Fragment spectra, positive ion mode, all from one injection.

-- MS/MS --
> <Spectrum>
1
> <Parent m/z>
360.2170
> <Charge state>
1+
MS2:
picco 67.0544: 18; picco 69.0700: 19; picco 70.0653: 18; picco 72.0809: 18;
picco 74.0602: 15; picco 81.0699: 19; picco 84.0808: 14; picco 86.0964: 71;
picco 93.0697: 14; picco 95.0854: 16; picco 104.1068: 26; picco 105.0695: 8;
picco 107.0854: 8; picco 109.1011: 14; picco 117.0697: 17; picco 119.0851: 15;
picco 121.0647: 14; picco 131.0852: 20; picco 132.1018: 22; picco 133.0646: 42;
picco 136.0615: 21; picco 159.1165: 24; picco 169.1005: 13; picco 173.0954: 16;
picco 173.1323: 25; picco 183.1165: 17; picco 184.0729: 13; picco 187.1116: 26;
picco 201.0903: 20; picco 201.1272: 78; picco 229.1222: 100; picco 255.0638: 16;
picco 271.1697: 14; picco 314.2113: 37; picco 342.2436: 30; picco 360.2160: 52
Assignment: Ion formula probably C21H30NO4+. Estimated probability 0.79. Retention time: 222 s.
Peaks:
  67.0544 = C5H7+
  69.0700 = C5H9+
  70.0653 = C4H8N+
  72.0809 = C4H10N+
  74.0602 = C3H8NO+
  81.0699 = C6H9+
  84.0808 = C5H10N+
  86.0964 = C5H12N+
  93.0697 = C7H9+
  95.0854 = C7H11+
  104.1068 = C5H14NO+
  105.0695 = C8H9+
  107.0854 = C8H11+
  109.1011 = C8H13+
  117.0697 = C9H9+
  119.0851 = C9H11+
  121.0647 = C8H9O+
  131.0852 = C10H11+
  132.1018 = C6H14NO2+
  133.0646 = C9H9O+
  159.1165 = C12H15+
  169.1005 = C13H13+
  173.0954 = C12H13O+
  173.1323 = C13H17+
  183.1165 = C14H15+
  184.0729 = C9H12O4+•
  187.1116 = C13H15O+
  201.0903 = C13H13O2+
  201.1272 = C14H17O+
  229.1222 = C15H17O2+
  271.1697 = C18H23O2+ (loss of C3H7NO2)
  314.2113 = C20H28NO2+ (loss of CH2O2)
  360.2160 = C21H30NO4+ precursor

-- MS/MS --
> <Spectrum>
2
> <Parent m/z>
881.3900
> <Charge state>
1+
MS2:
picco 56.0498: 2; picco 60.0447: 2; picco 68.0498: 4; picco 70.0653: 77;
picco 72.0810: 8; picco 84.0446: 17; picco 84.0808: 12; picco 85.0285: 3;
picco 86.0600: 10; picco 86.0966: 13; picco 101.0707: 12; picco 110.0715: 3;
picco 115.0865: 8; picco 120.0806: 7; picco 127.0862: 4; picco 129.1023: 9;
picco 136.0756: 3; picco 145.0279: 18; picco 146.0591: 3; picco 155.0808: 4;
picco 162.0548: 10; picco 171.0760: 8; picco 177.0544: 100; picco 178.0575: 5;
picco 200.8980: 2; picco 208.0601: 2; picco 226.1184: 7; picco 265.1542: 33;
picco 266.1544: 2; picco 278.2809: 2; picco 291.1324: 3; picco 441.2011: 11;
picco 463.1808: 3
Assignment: By mass alone: 171.0760 C7H11N2O3+, 129.1023 C6H13N2O+, 120.0806 C8H10N+, 115.0865 C5H11N2O+, 101.0707 C4H9N2O+, 86.0966 C5H12N+, 86.0600 C4H8NO+, 84.0808 C5H10N+, 84.0446 C4H6NO+, 72.0810 C4H10N+, 70.0653 C4H8N+. Formula: undetermined. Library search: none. Retention time: 228 s.

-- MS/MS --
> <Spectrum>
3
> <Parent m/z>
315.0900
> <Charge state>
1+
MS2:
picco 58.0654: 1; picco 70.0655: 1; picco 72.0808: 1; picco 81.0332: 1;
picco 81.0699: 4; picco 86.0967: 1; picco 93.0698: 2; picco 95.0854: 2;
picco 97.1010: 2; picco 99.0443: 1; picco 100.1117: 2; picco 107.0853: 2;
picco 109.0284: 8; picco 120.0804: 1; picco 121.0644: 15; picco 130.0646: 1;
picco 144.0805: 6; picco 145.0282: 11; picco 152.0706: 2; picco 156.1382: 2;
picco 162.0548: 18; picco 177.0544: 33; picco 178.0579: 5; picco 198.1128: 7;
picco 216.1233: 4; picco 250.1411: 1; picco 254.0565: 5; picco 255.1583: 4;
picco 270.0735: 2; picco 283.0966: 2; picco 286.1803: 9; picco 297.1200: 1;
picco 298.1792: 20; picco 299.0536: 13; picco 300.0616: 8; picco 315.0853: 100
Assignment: By mass alone: 144.0805 C10H10N+, 121.0644 C8H9O+, 109.0284 C6H5O2+, 107.0853 C8H11+, 100.1117 C6H14N+, 95.0854 C7H11+, 93.0698 C7H9+, 81.0699 C6H9+. Formula: undetermined. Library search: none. Retention time: 224 s.

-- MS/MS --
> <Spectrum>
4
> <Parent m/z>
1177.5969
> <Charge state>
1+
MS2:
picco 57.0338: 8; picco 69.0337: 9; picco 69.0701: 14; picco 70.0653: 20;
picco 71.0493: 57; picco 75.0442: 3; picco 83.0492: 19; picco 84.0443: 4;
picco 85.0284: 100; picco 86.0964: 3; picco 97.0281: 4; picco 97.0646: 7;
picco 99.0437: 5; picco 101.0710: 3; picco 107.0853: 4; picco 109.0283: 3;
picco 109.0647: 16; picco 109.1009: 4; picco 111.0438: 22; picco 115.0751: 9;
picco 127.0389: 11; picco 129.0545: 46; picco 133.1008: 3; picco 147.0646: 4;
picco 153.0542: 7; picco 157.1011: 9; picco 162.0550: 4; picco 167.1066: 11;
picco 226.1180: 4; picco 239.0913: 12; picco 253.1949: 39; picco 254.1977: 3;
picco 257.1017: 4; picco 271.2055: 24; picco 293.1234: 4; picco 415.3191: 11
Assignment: By mass alone: 157.1011 C12H13+, 153.0542 C8H9O3+, 129.0545 C6H9O3+, 127.0389 C6H7O3+, 115.0751 C6H11O2+, 111.0438 C6H7O2+, 109.0647 C7H9O+, 97.0646 C6H9O+, 85.0284 C4H5O2+, 83.0492 C5H7O+, 71.0493 C4H7O+, 70.0653 C4H8N+, 69.0701 C5H9+, 69.0337 C4H5O+, 57.0338 C3H5O+. Formula: undetermined. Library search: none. Retention time: 231 s.

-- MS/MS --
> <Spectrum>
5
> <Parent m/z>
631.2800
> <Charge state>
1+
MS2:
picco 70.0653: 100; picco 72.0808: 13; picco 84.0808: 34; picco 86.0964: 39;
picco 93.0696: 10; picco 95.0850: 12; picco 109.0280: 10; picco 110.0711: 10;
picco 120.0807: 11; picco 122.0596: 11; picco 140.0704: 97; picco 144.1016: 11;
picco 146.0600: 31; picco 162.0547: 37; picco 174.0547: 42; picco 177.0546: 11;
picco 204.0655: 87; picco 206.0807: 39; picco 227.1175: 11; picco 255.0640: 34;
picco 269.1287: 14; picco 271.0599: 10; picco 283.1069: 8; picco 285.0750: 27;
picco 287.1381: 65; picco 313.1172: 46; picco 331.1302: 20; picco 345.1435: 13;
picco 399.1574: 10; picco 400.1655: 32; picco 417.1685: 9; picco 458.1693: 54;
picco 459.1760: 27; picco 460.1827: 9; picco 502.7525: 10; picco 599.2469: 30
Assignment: By mass alone: 144.1016 C7H14NO2+, 140.0704 C7H10NO2+, 122.0596 C7H8NO+, 120.0807 C8H10N+, 110.0711 C5H8N3+, 109.0280 C6H5O2+, 95.0850 C7H11+, 93.0696 C7H9+, 86.0964 C5H12N+, 84.0808 C5H10N+, 72.0808 C4H10N+, 70.0653 C4H8N+. Formula: undetermined. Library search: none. Retention time: 231 s.

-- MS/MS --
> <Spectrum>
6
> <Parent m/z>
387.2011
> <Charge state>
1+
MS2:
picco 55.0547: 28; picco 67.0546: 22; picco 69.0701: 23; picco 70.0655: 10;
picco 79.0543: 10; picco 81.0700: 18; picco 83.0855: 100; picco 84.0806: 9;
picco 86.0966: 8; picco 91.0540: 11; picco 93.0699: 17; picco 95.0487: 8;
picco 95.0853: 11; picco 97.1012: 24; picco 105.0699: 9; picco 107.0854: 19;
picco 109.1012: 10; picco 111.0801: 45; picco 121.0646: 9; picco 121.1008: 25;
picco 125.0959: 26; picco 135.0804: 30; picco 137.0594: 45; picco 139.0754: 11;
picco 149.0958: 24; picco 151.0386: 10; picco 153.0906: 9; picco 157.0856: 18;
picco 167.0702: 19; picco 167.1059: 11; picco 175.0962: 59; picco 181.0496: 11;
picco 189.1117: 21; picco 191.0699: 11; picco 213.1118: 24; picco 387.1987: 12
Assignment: C19H31O8+; most likely C19H30O8 as [M+H]+. No structure assigned. A better scan would help confirm this. Estimated probability 0.73. Retention time: 243 s.
Peaks:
  55.0547 = C4H7+
  67.0546 = C5H7+
  69.0701 = C5H9+
  79.0543 = C6H7+
  81.0700 = C6H9+
  83.0855 = C6H11+
  91.0540 = C7H7+
  93.0699 = C7H9+
  95.0487 = C6H7O+
  95.0853 = C7H11+
  97.1012 = C7H13+
  105.0699 = C8H9+
  107.0854 = C8H11+
  109.1012 = C8H13+
  111.0801 = C7H11O+
  121.0646 = C8H9O+
  121.1008 = C9H13+
  125.0959 = C8H13O+
  135.0804 = C9H11O+
  137.0594 = C8H9O2+
  139.0754 = C8H11O2+
  149.0958 = C10H13O+
  151.0386 = C8H7O3+
  153.0906 = C9H13O2+
  157.0856 = C8H13O3+
  167.0702 = C9H11O3+
  167.1059 = C10H15O2+
  175.0962 = C8H15O4+
  181.0496 = C9H9O4+
  189.1117 = C9H17O4+
  191.0699 = C11H11O3+
  213.1118 = C11H17O4+
  387.1987 = C19H31O8+ precursor

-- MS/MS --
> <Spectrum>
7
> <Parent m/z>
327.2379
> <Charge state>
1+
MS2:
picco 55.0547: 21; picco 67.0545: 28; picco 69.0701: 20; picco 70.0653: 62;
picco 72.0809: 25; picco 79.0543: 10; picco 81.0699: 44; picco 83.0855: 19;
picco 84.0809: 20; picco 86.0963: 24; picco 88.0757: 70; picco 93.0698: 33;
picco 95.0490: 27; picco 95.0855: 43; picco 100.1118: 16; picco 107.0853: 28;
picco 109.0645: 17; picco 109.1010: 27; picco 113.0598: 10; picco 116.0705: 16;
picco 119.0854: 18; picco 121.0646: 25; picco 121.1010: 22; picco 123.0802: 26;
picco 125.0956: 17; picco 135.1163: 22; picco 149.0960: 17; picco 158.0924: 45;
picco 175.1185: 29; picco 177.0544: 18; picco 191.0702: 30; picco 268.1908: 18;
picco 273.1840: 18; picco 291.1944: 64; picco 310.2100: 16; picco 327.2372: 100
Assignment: C16H31N4O3+; most likely C16H30N4O3 as [M+H]+. No structure assigned. A better scan would help confirm this. Estimated probability 0.80. Retention time: 232 s.
Peaks:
  55.0547 = C4H7+
  67.0545 = C5H7+
  69.0701 = C5H9+
  70.0653 = C4H8N+
  72.0809 = C4H10N+
  79.0543 = C6H7+
  81.0699 = C6H9+
  83.0855 = C6H11+
  84.0809 = C5H10N+
  86.0963 = C5H12N+
  88.0757 = C4H10NO+
  93.0698 = C7H9+
  95.0490 = C6H7O+
  95.0855 = C7H11+
  100.1118 = C6H14N+
  107.0853 = C8H11+
  109.0645 = C7H9O+
  109.1010 = C8H13+
  113.0598 = C6H9O2+
  116.0705 = C5H10NO2+
  119.0854 = C9H11+
  121.0646 = C8H9O+
  121.1010 = C9H13+
  123.0802 = C8H11O+
  125.0956 = C8H13O+
  135.1163 = C10H15+
  149.0960 = C10H13O+
  158.0924 = C6H12N3O2+
  175.1185 = C6H15N4O2+
  177.0544 = C10H9O3+
  268.1908 = C15H26NO3+ (loss of CH5N3)
  273.1840 = C16H23N3O+•
  291.1944 = C16H25N3O2+•
  327.2372 = C16H31N4O3+ precursor

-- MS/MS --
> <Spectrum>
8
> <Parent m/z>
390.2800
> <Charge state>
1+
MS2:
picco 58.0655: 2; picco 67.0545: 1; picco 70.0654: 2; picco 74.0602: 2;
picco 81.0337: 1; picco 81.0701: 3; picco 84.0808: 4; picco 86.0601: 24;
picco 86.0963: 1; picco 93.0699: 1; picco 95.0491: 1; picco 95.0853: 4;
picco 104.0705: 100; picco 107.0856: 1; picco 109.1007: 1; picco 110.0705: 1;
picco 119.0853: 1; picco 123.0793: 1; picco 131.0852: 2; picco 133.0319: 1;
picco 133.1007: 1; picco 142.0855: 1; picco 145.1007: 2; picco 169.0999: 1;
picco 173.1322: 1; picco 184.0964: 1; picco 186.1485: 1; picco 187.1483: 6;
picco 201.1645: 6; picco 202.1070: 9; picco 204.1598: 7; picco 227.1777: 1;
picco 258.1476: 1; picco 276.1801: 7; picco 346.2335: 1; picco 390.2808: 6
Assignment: By mass alone: 104.0705 C4H10NO2+, 86.0601 C4H8NO+. Formula: undetermined. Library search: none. Retention time: 231 s.

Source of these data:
Source given for the study: C57BL/6N
Acquired on: Q Exactive
Extract: methanol-water (1:1)
Time: necropsy
Material: control food
Latitude and longitude as deposited: 42.06 N, 87.67 W
Method: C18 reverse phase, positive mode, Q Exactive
Project: ONR Primary - Stool
MassIVE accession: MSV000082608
